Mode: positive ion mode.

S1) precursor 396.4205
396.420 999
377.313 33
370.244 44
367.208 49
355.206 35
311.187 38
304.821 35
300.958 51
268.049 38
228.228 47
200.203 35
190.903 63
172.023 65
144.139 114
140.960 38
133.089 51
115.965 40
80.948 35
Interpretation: Ion formula probably C26H54NO+. It comes off at 11.3 min.

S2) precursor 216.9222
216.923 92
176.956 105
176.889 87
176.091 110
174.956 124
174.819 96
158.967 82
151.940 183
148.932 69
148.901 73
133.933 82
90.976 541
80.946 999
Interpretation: Reads as salt cluster ion (C2H2O4ClNa4+). A better scan would help confirm this. Estimated probability 0.95. It comes off at 13.2 min.

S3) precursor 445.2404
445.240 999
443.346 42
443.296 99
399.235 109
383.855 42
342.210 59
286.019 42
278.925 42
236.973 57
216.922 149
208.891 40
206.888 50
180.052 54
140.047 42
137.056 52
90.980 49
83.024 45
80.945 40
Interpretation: Mass differences fit CH2O2 to 399.235. It comes off at 13.5 min.

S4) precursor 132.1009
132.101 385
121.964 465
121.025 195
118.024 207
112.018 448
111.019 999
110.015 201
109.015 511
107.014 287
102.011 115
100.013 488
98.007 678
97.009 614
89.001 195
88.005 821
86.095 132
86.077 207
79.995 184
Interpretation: Ion formula probably C6H14NO2+. A better scan would help confirm this. Much of the strong signal is not assigned to this ion. It comes off at 13.5 min.

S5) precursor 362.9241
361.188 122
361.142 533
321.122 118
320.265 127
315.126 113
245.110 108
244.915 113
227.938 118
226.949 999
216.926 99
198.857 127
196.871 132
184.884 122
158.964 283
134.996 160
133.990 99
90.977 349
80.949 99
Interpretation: Likely inorganic or metal-containing ion. A better scan would help confirm this. Estimated probability 0.70. It comes off at 13.9 min.

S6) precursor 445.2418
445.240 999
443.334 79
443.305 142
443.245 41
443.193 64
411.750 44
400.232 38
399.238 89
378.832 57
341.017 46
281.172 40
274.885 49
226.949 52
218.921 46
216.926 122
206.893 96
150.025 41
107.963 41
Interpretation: Mass differences fit CH2O2 to 399.238. It comes off at 14.0 min.

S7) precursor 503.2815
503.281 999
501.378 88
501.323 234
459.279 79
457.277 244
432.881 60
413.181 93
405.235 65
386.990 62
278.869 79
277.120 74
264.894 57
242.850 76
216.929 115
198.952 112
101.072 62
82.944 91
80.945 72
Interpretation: Mass differences fit CH2O2 to 457.277. It comes off at 14.2 min.

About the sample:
Organism or sample type: Mus musculus
Mass spectrometer: maXis
Sample metadata: material: fluid; treatment: poly I:C, no Streptococcus
Dataset: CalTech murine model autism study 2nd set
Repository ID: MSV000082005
